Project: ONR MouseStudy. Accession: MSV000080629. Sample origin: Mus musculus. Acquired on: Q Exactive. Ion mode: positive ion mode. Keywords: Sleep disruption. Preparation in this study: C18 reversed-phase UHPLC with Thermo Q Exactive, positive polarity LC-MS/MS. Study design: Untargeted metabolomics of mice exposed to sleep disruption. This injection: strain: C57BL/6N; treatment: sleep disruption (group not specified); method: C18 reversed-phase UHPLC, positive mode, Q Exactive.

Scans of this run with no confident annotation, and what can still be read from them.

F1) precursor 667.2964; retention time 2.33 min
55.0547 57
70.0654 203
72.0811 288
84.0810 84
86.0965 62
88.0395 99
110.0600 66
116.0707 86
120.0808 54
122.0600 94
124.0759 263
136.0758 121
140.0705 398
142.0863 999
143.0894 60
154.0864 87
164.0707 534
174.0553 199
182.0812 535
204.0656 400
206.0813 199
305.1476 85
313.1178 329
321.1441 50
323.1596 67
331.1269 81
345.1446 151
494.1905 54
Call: Tentative composition C34H43N4O10+. A better scan would help confirm this.

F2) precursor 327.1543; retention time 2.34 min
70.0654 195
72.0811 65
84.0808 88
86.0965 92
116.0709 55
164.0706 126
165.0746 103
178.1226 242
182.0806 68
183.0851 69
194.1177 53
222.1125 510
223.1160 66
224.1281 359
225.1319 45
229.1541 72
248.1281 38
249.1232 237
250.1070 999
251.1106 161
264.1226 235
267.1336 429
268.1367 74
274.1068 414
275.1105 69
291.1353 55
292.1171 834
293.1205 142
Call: Mass differences fit H2O + NH3 to 292.1171, C2H4O2 to 267.1336. Tentative composition C15H23N2O6+.

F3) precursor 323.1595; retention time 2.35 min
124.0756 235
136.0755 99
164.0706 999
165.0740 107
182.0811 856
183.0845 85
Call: Tentative composition C16H23N2O5+.

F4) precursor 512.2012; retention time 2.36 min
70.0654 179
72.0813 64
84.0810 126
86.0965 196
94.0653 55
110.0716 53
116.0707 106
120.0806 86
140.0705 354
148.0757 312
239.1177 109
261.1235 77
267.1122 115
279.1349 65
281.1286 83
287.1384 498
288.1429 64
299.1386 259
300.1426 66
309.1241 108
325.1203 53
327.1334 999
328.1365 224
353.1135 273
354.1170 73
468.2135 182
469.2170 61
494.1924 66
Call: Mass differences fit CO2 to 468.2135, C8H13NO5 to 309.1241. Tentative composition C26H30N3O8+.

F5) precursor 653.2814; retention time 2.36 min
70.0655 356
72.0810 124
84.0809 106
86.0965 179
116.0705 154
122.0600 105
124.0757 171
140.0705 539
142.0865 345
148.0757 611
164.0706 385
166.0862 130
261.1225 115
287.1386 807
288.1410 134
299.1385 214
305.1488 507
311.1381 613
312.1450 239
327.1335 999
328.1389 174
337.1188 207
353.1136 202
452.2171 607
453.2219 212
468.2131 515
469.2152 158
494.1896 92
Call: Small ions: 142.0865 C7H12NO2+, 86.0965 C5H12N+, 70.0655 C4H8N+. Commonly read as 86.0965 (leucine or isoleucine immonium), 70.0655 (proline immonium), though other structures fit. No confident formula. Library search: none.

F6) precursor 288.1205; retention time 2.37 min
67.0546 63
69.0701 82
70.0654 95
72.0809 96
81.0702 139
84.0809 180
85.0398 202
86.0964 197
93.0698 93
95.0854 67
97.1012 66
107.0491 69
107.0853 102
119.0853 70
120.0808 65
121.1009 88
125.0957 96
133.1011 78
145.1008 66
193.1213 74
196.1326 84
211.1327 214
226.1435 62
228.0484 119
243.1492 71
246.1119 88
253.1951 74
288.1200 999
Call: Likely formula C14H19NO4 ([M+Na]+, ion C14H19NNaO4+). This ion alone may not settle the call.

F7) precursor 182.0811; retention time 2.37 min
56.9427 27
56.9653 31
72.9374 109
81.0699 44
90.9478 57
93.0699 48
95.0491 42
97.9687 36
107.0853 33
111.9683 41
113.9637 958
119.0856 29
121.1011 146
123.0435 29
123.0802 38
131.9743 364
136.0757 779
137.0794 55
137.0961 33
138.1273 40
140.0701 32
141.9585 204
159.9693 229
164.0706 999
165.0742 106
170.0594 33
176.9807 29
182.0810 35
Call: Mass differences fit H2O to 164.0706, CH2O2 to 136.0757. Likely formula C9H11NO3 ([M+H]+, ion C9H12NO3+). Some main peaks are unassigned, so the spectrum may be mixed.

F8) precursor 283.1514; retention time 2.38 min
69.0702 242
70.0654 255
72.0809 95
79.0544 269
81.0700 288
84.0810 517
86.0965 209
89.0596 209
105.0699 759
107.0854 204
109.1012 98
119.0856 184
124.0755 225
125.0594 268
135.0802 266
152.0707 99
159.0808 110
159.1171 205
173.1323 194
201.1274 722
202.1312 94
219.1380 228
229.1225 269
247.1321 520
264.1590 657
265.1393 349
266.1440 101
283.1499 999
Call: Small ions: 105.0699 C8H9+, 84.0810 C5H10N+, 81.0700 C6H9+. Commonly read as 84.0810 (lysine or pipecolate immonium), though other structures fit. No confident formula. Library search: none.

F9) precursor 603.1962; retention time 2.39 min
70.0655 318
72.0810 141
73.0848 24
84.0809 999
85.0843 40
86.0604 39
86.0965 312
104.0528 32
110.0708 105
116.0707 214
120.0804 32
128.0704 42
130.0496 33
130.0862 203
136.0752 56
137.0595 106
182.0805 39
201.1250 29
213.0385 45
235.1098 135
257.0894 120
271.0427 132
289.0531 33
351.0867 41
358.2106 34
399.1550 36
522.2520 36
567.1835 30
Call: Small ions: 86.0965 C5H12N+, 84.0809 C5H10N+, 70.0655 C4H8N+. Commonly read as 86.0965 (leucine or isoleucine immonium), 84.0809 (lysine or pipecolate immonium), 70.0655 (proline immonium), though other structures fit. No confident formula. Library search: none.

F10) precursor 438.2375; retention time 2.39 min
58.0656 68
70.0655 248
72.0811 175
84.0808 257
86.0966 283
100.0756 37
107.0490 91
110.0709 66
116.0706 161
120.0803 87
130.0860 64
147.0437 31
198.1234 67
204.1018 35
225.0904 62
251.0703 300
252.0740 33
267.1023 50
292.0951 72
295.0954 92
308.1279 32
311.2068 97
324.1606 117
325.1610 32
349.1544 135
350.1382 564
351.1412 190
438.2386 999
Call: Likely formula C25H31N3O4 ([M+H]+, ion C25H32N3O4+). A better scan would help confirm this.
Ranked candidates for C25H31N3O4 [M+H]+: Lunarine, O=C1CCC23C=CC(=O)NCCCCNCCCNC(=O)C=Cc4ccc(c2c4)OC3C1: 0.17; Dicoumaroyl Spermidine, O=C(C=Cc1ccc(O)cc1)NCCCCNCCCNC(=O)C=Cc1ccc(O)cc1: 0.13; O=C1CCC23C=CC(=O)NCCCNCCCCNC(=O)C=Cc4ccc(c2c4)OC3C1: 0.03; something else: 0.67

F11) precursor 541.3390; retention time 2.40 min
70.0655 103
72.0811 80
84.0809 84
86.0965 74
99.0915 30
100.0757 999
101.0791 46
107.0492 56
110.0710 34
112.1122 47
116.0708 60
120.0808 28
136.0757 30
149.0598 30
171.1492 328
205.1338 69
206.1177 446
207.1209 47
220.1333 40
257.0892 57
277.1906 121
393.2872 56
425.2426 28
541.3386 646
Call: Likely formula C30H44N4O5 ([M+H]+, ion C30H45N4O5+). Class: Phenols.
Ranked candidates for C30H44N4O5 [M+H]+: CC(=O)NCCCNCCCCN(CCCNC(=O)CCc1ccc(O)cc1)C(=O)CCc1ccc(O)cc1 (in silico): 0.20; something else: 0.80

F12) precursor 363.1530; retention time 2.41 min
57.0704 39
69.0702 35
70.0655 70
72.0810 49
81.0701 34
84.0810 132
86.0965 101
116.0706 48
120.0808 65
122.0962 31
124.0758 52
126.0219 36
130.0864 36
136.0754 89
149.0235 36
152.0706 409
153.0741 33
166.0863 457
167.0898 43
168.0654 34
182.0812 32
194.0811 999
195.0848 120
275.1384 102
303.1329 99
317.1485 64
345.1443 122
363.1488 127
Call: Mass differences fit H2O to 345.1443. Tentative composition C18H23N2O6+.

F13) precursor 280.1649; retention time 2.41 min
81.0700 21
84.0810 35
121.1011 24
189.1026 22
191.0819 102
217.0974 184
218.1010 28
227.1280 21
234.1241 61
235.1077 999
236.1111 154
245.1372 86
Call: Mass differences fit C2H7N to 235.1077. Tentative composition C14H22N3O3+.

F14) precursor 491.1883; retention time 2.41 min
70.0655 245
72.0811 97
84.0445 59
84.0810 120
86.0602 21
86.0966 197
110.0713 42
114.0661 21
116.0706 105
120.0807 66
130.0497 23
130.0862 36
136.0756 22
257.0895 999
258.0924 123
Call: Tentative composition C24H28N4NaO6+.

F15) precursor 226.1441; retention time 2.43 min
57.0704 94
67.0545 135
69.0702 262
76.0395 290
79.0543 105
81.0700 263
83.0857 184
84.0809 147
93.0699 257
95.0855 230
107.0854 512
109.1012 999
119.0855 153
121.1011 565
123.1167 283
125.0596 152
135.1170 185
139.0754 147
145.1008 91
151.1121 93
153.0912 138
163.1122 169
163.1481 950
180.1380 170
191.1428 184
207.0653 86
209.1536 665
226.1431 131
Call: Mass differences fit CH2O2 to 180.1380. Tentative composition C12H20NO3+.

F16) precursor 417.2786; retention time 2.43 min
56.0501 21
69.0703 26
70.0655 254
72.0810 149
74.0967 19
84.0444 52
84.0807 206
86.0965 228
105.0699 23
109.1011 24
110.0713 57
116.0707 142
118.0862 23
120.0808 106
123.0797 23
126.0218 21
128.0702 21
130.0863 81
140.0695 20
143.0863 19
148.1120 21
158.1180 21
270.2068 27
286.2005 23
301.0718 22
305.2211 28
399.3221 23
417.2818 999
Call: Small ions: 86.0965 C5H12N+, 84.0807 C5H10N+, 70.0655 C4H8N+. Commonly read as 86.0965 (leucine or isoleucine immonium), 84.0807 (lysine or pipecolate immonium), 70.0655 (proline immonium), though other structures fit. Candidate ion formulas, none certain: C21H41N2O4S+ 0.19. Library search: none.

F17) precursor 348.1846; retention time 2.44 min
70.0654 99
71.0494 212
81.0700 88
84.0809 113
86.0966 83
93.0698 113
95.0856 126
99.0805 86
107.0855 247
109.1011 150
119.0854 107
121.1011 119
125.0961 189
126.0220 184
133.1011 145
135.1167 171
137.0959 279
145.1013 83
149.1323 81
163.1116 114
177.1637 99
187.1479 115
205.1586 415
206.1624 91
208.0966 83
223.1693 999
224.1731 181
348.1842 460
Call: Likely formula C16H29NO5S ([M+H]+, ion C16H30NO5S+).

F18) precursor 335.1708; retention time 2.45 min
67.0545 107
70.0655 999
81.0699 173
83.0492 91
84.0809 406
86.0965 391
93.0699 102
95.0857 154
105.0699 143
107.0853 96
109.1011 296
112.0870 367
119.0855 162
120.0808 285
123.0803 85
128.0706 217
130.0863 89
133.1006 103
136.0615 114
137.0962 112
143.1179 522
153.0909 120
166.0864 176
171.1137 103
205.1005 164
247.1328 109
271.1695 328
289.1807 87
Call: Small ions: 86.0965 C5H12N+, 84.0809 C5H10N+, 70.0655 C4H8N+. Commonly read as 86.0965 (leucine or isoleucine immonium), 84.0809 (lysine or pipecolate immonium), 70.0655 (proline immonium), though other structures fit. Candidate ion formulas, none certain: C16H23N4O4+ 0.25. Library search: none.

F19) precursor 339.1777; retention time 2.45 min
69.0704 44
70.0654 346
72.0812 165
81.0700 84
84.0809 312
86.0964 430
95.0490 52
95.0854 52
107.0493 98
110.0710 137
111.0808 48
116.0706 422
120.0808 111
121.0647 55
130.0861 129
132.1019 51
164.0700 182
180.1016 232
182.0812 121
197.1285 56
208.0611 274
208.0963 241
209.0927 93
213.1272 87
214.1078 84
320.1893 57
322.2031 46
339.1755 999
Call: Small ions: 116.0706 C5H10NO2+, 86.0964 C5H12N+, 70.0654 C4H8N+. Commonly read as 86.0964 (leucine or isoleucine immonium), 70.0654 (proline immonium), though other structures fit. No confident formula. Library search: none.
